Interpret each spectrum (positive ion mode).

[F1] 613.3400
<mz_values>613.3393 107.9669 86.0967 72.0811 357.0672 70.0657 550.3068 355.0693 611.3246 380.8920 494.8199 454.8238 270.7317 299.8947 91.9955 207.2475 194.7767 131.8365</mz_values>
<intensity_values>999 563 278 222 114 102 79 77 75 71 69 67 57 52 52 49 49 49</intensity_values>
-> By mass alone: 86.0967 C5H12N+, 72.0811 C4H10N+, 70.0657 C4H8N+. RT 10.7 min.

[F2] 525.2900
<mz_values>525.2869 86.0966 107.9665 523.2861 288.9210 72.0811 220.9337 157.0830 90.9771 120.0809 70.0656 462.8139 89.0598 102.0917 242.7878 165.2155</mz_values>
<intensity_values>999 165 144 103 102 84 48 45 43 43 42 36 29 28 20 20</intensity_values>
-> By mass alone: 120.0809 C8H10N+, 102.0917 C5H12NO+, 89.0598 C4H9O2+, 86.0966 C5H12N+, 72.0811 C4H10N+, 70.0656 C4H8N+. RT 10.7 min.

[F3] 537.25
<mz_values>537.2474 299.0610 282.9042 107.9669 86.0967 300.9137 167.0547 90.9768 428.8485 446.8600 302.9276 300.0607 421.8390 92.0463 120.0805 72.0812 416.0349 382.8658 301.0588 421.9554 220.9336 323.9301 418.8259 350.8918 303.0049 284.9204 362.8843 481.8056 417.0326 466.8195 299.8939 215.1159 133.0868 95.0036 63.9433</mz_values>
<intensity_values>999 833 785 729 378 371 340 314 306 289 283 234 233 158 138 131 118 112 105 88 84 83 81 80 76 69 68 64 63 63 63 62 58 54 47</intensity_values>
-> By mass alone: 133.0868 C6H13O3+, 120.0805 C8H10N+, 86.0967 C5H12N+, 72.0812 C4H10N+. RT 10.8 min.

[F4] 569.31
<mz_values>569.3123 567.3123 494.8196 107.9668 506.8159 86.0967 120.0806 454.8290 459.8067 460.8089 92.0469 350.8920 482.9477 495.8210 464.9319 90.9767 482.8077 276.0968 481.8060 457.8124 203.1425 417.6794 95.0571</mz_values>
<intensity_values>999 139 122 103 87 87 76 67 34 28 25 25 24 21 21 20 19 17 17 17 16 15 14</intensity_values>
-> By mass alone: 120.0806 C8H10N+, 86.0967 C5H12N+. RT 10.8 min.

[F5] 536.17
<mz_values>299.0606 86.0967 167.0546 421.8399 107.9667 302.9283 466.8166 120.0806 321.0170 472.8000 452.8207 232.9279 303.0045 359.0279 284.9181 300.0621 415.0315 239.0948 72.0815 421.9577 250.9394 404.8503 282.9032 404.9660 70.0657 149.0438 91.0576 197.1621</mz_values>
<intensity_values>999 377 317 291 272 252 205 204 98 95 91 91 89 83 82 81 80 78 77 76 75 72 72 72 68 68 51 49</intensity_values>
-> By mass alone: 120.0806 C8H10N+, 86.0967 C5H12N+, 72.0815 C4H10N+, 70.0657 C4H8N+. RT 10.8 min.

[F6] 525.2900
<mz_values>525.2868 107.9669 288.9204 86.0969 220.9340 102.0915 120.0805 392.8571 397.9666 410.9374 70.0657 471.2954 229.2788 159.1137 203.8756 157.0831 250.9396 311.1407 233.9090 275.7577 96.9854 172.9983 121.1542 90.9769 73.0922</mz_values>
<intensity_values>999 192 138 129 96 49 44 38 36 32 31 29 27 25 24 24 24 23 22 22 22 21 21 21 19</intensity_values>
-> By mass alone: 159.1137 C7H15N2O2+, 120.0805 C8H10N+, 102.0915 C5H12NO+, 86.0969 C5H12N+, 70.0657 C4H8N+. RT 10.8 min.

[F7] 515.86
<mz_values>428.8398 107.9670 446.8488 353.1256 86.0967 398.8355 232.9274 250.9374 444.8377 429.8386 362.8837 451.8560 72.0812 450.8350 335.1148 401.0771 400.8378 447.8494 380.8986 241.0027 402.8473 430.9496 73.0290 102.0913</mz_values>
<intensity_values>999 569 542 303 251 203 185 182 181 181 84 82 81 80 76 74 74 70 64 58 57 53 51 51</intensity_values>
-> Likely inorganic or metal-containing ion. Confidence 0.80. RT 10.9 min.

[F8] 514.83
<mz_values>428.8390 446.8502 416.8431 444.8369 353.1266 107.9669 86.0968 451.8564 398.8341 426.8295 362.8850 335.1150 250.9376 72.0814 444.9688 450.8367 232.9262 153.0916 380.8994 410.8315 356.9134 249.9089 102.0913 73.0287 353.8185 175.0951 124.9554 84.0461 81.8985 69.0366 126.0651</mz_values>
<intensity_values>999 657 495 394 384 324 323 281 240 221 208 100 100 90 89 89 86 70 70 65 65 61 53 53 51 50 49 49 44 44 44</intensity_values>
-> Likely inorganic or metal-containing ion. Confidence 0.80. RT 10.9 min.

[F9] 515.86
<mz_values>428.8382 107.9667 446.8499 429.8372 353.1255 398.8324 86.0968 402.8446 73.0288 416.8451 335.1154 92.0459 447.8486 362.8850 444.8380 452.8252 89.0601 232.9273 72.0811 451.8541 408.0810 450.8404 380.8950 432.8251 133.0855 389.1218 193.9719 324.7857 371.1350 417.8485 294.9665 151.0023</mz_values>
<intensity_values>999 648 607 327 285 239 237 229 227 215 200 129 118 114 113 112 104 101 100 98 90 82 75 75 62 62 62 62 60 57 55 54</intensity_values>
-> Likely inorganic or metal-containing ion. Confidence 0.80. RT 11.0 min.

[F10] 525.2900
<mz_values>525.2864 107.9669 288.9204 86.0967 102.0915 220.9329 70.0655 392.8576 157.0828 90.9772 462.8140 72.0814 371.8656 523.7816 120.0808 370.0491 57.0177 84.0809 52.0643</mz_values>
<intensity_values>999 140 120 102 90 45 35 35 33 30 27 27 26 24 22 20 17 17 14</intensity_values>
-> By mass alone: 120.0808 C8H10N+, 102.0915 C5H12NO+, 86.0967 C5H12N+, 84.0809 C5H10N+, 72.0814 C4H10N+, 70.0655 C4H8N+. RT 11.0 min.

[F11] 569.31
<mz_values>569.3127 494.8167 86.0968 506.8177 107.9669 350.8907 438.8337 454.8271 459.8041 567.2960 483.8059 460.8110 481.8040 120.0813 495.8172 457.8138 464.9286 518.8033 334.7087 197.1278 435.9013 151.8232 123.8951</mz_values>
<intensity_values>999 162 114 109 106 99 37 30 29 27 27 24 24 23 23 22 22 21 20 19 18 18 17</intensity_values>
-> By mass alone: 120.0813 C8H10N+, 86.0968 C5H12N+. RT 11.0 min.

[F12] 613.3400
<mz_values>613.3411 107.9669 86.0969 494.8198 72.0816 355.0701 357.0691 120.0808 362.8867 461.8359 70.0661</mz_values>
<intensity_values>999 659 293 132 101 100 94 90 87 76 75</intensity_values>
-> By mass alone: 120.0808 C8H10N+, 86.0969 C5H12N+, 72.0816 C4H10N+, 70.0661 C4H8N+. RT 11.0 min.

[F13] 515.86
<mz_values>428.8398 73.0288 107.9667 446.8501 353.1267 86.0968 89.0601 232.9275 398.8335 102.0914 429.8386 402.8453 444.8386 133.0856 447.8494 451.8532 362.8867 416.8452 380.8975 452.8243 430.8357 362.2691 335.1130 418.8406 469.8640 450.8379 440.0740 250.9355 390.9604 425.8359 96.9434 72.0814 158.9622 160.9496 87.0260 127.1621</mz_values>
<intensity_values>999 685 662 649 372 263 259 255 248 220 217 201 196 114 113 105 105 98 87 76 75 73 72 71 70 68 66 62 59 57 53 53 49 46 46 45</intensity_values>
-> Likely inorganic or metal-containing ion. Confidence 0.80. RT 11.1 min.

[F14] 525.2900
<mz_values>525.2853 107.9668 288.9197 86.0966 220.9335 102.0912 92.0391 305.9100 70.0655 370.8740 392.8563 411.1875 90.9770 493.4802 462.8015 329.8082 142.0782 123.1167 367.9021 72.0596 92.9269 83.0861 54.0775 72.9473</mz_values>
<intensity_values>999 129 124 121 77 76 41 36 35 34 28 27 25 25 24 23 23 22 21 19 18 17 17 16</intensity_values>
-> By mass alone: 123.1167 C9H15+, 86.0966 C5H12N+, 83.0861 C6H11+, 70.0655 C4H8N+. RT 11.1 min.

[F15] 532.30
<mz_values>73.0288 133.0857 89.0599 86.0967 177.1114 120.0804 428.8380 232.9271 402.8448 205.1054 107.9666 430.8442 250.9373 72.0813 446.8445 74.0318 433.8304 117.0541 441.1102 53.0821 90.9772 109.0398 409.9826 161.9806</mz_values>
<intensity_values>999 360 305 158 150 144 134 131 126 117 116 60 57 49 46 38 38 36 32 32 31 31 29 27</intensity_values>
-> By mass alone: 120.0804 C8H10N+, 89.0599 C4H9O2+, 86.0967 C5H12N+, 73.0288 C3H5O2+. RT 11.1 min.

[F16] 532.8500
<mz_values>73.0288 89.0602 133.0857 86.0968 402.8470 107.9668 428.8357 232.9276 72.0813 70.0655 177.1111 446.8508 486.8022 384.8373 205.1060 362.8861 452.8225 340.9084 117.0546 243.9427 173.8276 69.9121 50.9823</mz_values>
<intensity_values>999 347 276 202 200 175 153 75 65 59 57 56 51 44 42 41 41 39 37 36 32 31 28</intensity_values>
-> By mass alone: 89.0602 C4H9O2+, 86.0968 C5H12N+, 73.0288 C3H5O2+, 72.0813 C4H10N+, 70.0655 C4H8N+. RT 11.1 min.

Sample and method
Organism: Nostoc punctiforme
MS platform: Q Exactive
Study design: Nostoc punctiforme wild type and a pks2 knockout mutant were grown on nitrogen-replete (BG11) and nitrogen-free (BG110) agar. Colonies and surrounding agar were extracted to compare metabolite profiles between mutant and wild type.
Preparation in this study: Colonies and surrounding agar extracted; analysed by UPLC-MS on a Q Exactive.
Genotype: pks2 knockout
Strain: ATCC 29133 (PCC 73102)
Extract: colony and surrounding agar
Study: Nostoc punctiforme ATCC 29133
